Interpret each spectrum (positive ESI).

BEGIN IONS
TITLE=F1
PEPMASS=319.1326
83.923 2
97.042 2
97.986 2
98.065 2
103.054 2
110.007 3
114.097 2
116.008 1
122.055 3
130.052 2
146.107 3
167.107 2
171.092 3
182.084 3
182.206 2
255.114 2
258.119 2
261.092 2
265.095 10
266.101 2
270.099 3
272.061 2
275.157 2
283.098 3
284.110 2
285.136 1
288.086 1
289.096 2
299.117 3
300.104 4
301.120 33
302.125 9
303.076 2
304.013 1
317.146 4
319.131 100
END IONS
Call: Losses from the precursor: H2O to 301.120. Tentative formulas, best first: C16H19N2O5+ 0.16. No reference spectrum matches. Eluted at 5.1 min.

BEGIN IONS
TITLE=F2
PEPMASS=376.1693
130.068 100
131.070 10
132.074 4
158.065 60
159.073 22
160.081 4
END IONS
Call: Tentative formulas, best first: C19H26N3O3S+ 0.26. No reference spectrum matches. Eluted at 5.2 min.

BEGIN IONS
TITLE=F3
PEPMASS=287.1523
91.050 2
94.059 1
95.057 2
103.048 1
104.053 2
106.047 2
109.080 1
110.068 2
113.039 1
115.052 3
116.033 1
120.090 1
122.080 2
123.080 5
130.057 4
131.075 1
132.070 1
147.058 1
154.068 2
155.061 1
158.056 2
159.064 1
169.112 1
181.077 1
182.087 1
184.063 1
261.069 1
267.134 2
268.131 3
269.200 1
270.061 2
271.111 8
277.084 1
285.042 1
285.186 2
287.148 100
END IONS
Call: By mass alone: 122.080 C4H12NO3+. No confident formula. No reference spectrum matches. Eluted at 5.4 min.

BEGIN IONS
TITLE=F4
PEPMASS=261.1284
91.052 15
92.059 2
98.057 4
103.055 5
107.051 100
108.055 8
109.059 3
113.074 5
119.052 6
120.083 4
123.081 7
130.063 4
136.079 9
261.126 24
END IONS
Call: Best ion formula, uncertain: C19H17O+. May be an in-source fragment. Much of the strong signal is not assigned to this ion. Eluted at 5.4 min.

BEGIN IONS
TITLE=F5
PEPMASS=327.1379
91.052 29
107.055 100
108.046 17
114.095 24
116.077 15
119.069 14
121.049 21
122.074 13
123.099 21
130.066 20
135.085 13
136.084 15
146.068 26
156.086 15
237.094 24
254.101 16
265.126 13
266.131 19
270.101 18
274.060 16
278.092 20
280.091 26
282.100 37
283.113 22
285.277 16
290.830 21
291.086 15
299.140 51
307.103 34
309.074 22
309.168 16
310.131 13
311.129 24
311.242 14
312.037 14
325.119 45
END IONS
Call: Losses from the precursor: CO to 299.140. By mass alone: 119.069 C5H11O3+. No confident formula. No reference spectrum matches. Eluted at 5.7 min.

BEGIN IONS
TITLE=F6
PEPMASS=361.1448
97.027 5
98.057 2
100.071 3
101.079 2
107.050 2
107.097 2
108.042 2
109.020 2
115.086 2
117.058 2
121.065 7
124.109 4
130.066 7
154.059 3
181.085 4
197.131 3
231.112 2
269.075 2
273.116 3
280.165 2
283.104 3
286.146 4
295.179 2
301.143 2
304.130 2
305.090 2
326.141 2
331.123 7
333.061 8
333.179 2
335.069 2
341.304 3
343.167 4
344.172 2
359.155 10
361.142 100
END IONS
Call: By mass alone: 115.086 C5H11N2O+. No confident formula. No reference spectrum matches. Eluted at 5.8 min.

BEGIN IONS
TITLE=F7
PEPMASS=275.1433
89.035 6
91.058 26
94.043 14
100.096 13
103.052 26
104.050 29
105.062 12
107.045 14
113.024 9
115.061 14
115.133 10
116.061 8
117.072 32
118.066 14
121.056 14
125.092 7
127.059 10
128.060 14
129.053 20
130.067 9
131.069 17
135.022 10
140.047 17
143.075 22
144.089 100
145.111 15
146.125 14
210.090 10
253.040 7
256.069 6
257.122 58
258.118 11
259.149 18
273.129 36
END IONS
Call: Losses from the precursor: NH3 to 258.118. By mass alone: 113.024 C5H5O3+. No confident formula. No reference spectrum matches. Eluted at 5.8 min.

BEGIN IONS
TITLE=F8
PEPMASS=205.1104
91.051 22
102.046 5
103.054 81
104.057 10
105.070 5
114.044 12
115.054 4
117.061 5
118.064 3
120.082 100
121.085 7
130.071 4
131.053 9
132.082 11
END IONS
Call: Tentative formulas, best first: C10H13N4O+ 0.14. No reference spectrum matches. Eluted at 5.9 min.

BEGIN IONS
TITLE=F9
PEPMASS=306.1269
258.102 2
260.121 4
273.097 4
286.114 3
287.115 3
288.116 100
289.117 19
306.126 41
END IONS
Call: Best ion formula, uncertain: C18H16N3O2+. Eluted at 5.9 min.
Peaks: m/z 288.116 C18H14N3O+ loss of H2O; m/z 306.126 C18H16N3O2+ (precursor)

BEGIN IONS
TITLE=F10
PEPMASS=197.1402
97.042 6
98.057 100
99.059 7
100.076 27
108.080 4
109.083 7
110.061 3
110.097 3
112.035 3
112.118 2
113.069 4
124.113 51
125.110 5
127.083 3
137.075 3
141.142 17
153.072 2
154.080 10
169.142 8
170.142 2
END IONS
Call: By mass alone: 124.113 C8H14N+. Tentative formulas, best first: C9H17N4O+ 0.12. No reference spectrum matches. Eluted at 5.9 min.

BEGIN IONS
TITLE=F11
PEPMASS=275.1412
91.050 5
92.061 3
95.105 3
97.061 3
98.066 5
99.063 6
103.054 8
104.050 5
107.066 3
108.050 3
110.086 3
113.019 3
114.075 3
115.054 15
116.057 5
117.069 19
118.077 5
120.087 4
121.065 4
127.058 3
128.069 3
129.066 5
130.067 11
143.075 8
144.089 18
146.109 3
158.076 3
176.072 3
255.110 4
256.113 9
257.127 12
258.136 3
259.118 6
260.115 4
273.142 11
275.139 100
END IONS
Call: Tentative formulas, best first: C15H19N2O3+ 0.47. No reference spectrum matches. Eluted at 6.0 min.

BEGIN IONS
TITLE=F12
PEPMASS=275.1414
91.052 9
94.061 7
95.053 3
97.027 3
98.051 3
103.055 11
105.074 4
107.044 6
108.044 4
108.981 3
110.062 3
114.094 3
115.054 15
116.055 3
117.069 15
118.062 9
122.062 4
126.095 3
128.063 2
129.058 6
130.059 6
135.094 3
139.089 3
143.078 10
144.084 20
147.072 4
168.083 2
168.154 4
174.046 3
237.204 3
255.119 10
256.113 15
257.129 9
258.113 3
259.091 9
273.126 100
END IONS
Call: Tentative formulas, best first: C15H19N2O3+ 0.57; C12H23N2O3S+ 0.27. If right, neutral C15H18N2O3, [M+H]+. Assuming C15H19N2O3+: assigned ions: 257.129 C15H17N2O2+, 117.069 C9H9+, 115.054 C9H7+, 107.044 C2H7N2O3+, 103.055 C8H7+, 91.052 C2H7N2O2+. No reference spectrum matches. Eluted at 6.0 min.

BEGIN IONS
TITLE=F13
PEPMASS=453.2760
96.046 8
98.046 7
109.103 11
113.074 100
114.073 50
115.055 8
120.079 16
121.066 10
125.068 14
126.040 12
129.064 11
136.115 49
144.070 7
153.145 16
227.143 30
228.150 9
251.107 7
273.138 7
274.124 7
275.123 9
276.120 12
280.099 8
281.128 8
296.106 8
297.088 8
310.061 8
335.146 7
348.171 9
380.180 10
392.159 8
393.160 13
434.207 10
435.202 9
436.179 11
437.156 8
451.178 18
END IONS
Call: By mass alone: 109.103 C8H13+, 96.046 C5H6NO+. No confident formula. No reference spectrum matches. Eluted at 6.1 min.

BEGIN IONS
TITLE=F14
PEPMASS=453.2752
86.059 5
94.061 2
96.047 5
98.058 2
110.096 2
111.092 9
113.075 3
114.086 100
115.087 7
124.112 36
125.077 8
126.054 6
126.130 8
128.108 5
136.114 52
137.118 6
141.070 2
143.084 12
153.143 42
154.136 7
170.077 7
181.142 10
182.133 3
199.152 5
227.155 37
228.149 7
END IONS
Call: By mass alone: 126.130 C8H16N+, 86.059 C4H8NO+. No confident formula. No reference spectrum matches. Eluted at 6.4 min.

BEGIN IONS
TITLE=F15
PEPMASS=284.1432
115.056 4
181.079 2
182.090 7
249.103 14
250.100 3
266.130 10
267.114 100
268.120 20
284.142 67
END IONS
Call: Reads as metal adduct ion. Eluted at 6.5 min.

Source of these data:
Organism or sample type: Micromonospora craterilacus
Instrument: micrOTOF-Q II
Preparation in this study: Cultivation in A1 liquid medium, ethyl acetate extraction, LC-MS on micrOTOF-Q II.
Sample metadata: extract: ethyl acetate; medium: A1 liquid medium; material: culture extract
Data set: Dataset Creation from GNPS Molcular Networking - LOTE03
